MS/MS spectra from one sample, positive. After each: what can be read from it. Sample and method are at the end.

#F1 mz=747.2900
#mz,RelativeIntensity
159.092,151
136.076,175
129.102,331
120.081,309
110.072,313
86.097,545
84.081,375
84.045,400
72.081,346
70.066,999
Fragments with one fitting formula: 159.092 C10H11N2+, 136.076 C8H10NO+, 129.102 C6H13N2O+, 120.081 C8H10N+, 110.072 C5H8N3+, 86.097 C5H12N+, 84.081 C5H10N+, 84.045 C4H6NO+, 72.081 C4H10N+, 70.066 C4H8N+. Possible markers: 159.092 (tryptophan immonium), 136.076 (tyrosine immonium), 120.081 (phenylalanine immonium). tR 267 s.

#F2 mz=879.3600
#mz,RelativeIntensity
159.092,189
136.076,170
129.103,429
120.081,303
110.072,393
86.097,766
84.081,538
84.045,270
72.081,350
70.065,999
Fragments with one fitting formula: 159.092 C10H11N2+, 136.076 C8H10NO+, 129.103 C6H13N2O+, 120.081 C8H10N+, 110.072 C5H8N3+, 86.097 C5H12N+, 84.081 C5H10N+, 84.045 C4H6NO+, 72.081 C4H10N+, 70.065 C4H8N+. Possible markers: 159.092 (tryptophan immonium), 136.076 (tyrosine immonium), 120.081 (phenylalanine immonium). tR 268 s.

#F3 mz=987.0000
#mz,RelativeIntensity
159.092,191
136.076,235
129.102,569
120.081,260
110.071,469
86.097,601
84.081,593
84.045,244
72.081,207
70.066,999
Fragments with one fitting formula: 159.092 C10H11N2+, 136.076 C8H10NO+, 129.102 C6H13N2O+, 120.081 C8H10N+, 110.071 C5H8N3+, 86.097 C5H12N+, 84.081 C5H10N+, 84.045 C4H6NO+, 72.081 C4H10N+, 70.066 C4H8N+. Possible markers: 159.092 (tryptophan immonium), 136.076 (tyrosine immonium), 120.081 (phenylalanine immonium). tR 268 s.

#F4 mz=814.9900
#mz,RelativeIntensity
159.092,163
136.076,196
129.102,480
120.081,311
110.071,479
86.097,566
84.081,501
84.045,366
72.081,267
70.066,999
Fragments with one fitting formula: 159.092 C10H11N2+, 136.076 C8H10NO+, 129.102 C6H13N2O+, 120.081 C8H10N+, 110.071 C5H8N3+, 86.097 C5H12N+, 84.081 C5H10N+, 84.045 C4H6NO+, 72.081 C4H10N+, 70.066 C4H8N+. Possible markers: 159.092 (tryptophan immonium), 136.076 (tyrosine immonium), 120.081 (phenylalanine immonium). tR 268 s.

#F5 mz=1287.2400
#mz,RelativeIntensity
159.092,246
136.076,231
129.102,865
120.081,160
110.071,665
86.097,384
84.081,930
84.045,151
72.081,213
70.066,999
Fragments with one fitting formula: 159.092 C10H11N2+, 136.076 C8H10NO+, 129.102 C6H13N2O+, 120.081 C8H10N+, 110.071 C5H8N3+, 86.097 C5H12N+, 84.081 C5H10N+, 84.045 C4H6NO+, 72.081 C4H10N+, 70.066 C4H8N+. Possible markers: 159.092 (tryptophan immonium), 136.076 (tyrosine immonium), 120.081 (phenylalanine immonium). tR 269 s.

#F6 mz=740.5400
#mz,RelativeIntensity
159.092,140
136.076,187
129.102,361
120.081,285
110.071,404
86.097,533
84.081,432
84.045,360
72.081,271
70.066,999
Fragments with one fitting formula: 159.092 C10H11N2+, 136.076 C8H10NO+, 129.102 C6H13N2O+, 120.081 C8H10N+, 110.071 C5H8N3+, 86.097 C5H12N+, 84.081 C5H10N+, 84.045 C4H6NO+, 72.081 C4H10N+, 70.066 C4H8N+. Possible markers: 136.076 (tyrosine immonium), 120.081 (phenylalanine immonium), 110.071 (histidine immonium). tR 271 s.

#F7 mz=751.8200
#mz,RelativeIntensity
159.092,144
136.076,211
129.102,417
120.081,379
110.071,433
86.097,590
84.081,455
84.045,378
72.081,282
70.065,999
Fragments with one fitting formula: 159.092 C10H11N2+, 136.076 C8H10NO+, 129.102 C6H13N2O+, 120.081 C8H10N+, 110.071 C5H8N3+, 86.097 C5H12N+, 84.081 C5H10N+, 84.045 C4H6NO+, 72.081 C4H10N+, 70.065 C4H8N+. Possible markers: 136.076 (tyrosine immonium), 120.081 (phenylalanine immonium), 110.071 (histidine immonium). tR 273 s.

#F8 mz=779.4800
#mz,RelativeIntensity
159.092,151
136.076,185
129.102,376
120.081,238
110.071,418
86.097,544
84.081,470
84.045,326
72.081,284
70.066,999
Fragments with one fitting formula: 159.092 C10H11N2+, 136.076 C8H10NO+, 129.102 C6H13N2O+, 120.081 C8H10N+, 110.071 C5H8N3+, 86.097 C5H12N+, 84.081 C5H10N+, 84.045 C4H6NO+, 72.081 C4H10N+, 70.066 C4H8N+. Possible markers: 159.092 (tryptophan immonium), 136.076 (tyrosine immonium), 120.081 (phenylalanine immonium). tR 273 s.

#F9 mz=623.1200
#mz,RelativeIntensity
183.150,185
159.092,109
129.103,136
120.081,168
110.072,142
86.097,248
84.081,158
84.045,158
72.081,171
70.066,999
Fragments with one fitting formula: 159.092 C10H11N2+, 129.103 C6H13N2O+, 120.081 C8H10N+, 110.072 C5H8N3+, 86.097 C5H12N+, 84.081 C5H10N+, 84.045 C4H6NO+, 72.081 C4H10N+, 70.066 C4H8N+. Possible markers: 120.081 (phenylalanine immonium), 86.097 (leucine or isoleucine immonium), 84.081 (lysine or pipecolate immonium). tR 274 s.

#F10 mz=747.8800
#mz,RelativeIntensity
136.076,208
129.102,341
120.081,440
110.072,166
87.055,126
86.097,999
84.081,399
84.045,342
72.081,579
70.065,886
Fragments with one fitting formula: 136.076 C8H10NO+, 129.102 C6H13N2O+, 120.081 C8H10N+, 110.072 C5H8N3+, 87.055 C3H7N2O+, 86.097 C5H12N+, 84.081 C5H10N+, 84.045 C4H6NO+, 72.081 C4H10N+, 70.065 C4H8N+. Possible markers: 136.076 (tyrosine immonium), 120.081 (phenylalanine immonium), 110.072 (histidine immonium). tR 284 s.

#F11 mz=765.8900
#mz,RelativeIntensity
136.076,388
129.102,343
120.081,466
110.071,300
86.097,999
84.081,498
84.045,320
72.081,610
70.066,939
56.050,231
Fragments with one fitting formula: 136.076 C8H10NO+, 129.102 C6H13N2O+, 120.081 C8H10N+, 110.071 C5H8N3+, 86.097 C5H12N+, 84.081 C5H10N+, 84.045 C4H6NO+, 72.081 C4H10N+, 70.066 C4H8N+, 56.050 C3H6N+. Possible markers: 136.076 (tyrosine immonium), 120.081 (phenylalanine immonium), 110.071 (histidine immonium). tR 284 s.

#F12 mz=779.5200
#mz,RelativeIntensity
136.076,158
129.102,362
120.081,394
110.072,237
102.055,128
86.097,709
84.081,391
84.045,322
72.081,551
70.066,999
Fragments with one fitting formula: 136.076 C8H10NO+, 129.102 C6H13N2O+, 120.081 C8H10N+, 110.072 C5H8N3+, 102.055 C4H8NO2+, 86.097 C5H12N+, 84.081 C5H10N+, 84.045 C4H6NO+, 72.081 C4H10N+, 70.066 C4H8N+. Possible markers: 136.076 (tyrosine immonium), 120.081 (phenylalanine immonium), 110.072 (histidine immonium). tR 293 s.

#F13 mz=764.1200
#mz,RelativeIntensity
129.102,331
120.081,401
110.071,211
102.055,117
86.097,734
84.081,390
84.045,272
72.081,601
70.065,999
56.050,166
Fragments with one fitting formula: 129.102 C6H13N2O+, 120.081 C8H10N+, 110.071 C5H8N3+, 102.055 C4H8NO2+, 86.097 C5H12N+, 84.081 C5H10N+, 84.045 C4H6NO+, 72.081 C4H10N+, 70.065 C4H8N+, 56.050 C3H6N+. Possible markers: 120.081 (phenylalanine immonium), 110.071 (histidine immonium), 86.097 (leucine or isoleucine immonium). tR 296 s.

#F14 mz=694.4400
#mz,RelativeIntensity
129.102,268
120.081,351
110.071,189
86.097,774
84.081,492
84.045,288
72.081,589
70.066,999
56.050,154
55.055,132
Fragments with one fitting formula: 129.102 C6H13N2O+, 120.081 C8H10N+, 110.071 C5H8N3+, 86.097 C5H12N+, 84.081 C5H10N+, 84.045 C4H6NO+, 72.081 C4H10N+, 70.066 C4H8N+, 56.050 C3H6N+, 55.055 C4H7+. Possible markers: 120.081 (phenylalanine immonium), 110.071 (histidine immonium), 86.097 (leucine or isoleucine immonium). tR 296 s.

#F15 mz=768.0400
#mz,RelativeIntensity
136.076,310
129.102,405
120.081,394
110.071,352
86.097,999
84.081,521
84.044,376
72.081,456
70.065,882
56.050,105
Fragments with one fitting formula: 136.076 C8H10NO+, 129.102 C6H13N2O+, 120.081 C8H10N+, 110.071 C5H8N3+, 86.097 C5H12N+, 84.081 C5H10N+, 84.044 C4H6NO+, 72.081 C4H10N+, 70.065 C4H8N+, 56.050 C3H6N+. Possible markers: 136.076 (tyrosine immonium), 120.081 (phenylalanine immonium), 110.071 (histidine immonium). tR 318 s.

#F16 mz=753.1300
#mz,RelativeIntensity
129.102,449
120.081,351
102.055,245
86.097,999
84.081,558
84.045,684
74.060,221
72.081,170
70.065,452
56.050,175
Fragments with one fitting formula: 129.102 C6H13N2O+, 120.081 C8H10N+, 102.055 C4H8NO2+, 86.097 C5H12N+, 84.081 C5H10N+, 84.045 C4H6NO+, 74.060 C3H8NO+, 72.081 C4H10N+, 70.065 C4H8N+, 56.050 C3H6N+. Possible markers: 120.081 (phenylalanine immonium), 86.097 (leucine or isoleucine immonium), 84.081 (lysine or pipecolate immonium). tR 326 s.

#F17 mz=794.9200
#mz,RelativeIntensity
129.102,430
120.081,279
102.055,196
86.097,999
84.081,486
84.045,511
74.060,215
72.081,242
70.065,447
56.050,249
Fragments with one fitting formula: 129.102 C6H13N2O+, 120.081 C8H10N+, 102.055 C4H8NO2+, 86.097 C5H12N+, 84.081 C5H10N+, 84.045 C4H6NO+, 74.060 C3H8NO+, 72.081 C4H10N+, 70.065 C4H8N+, 56.050 C3H6N+. Possible markers: 120.081 (phenylalanine immonium), 86.097 (leucine or isoleucine immonium), 84.081 (lysine or pipecolate immonium). tR 338 s.

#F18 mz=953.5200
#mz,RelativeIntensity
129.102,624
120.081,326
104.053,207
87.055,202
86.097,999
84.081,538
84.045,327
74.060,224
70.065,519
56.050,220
Fragments with one fitting formula: 129.102 C6H13N2O+, 120.081 C8H10N+, 87.055 C3H7N2O+, 86.097 C5H12N+, 84.081 C5H10N+, 84.045 C4H6NO+, 74.060 C3H8NO+, 70.065 C4H8N+, 56.050 C3H6N+. Possible markers: 120.081 (phenylalanine immonium), 86.097 (leucine or isoleucine immonium), 84.081 (lysine or pipecolate immonium). tR 353 s.

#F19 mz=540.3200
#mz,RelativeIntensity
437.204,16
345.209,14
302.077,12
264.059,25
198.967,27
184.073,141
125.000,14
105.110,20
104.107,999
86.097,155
Fragments with one fitting formula: 104.107 C5H14NO+, 86.097 C5H12N+. Possible markers: 104.107 (choline). tR 377 s.

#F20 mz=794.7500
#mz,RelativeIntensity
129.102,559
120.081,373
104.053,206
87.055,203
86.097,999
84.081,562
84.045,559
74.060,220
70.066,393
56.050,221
Fragments with one fitting formula: 129.102 C6H13N2O+, 120.081 C8H10N+, 87.055 C3H7N2O+, 86.097 C5H12N+, 84.081 C5H10N+, 84.045 C4H6NO+, 74.060 C3H8NO+, 70.066 C4H8N+, 56.050 C3H6N+. Possible markers: 120.081 (phenylalanine immonium), 86.097 (leucine or isoleucine immonium), 84.081 (lysine or pipecolate immonium). tR 716 s.

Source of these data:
Sample origin: Mus musculus
MS platform: Q Exactive
Method: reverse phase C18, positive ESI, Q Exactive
Extract: methanol-water (1:1)
Dataset: ABX 3D Mouse Plates 1-16
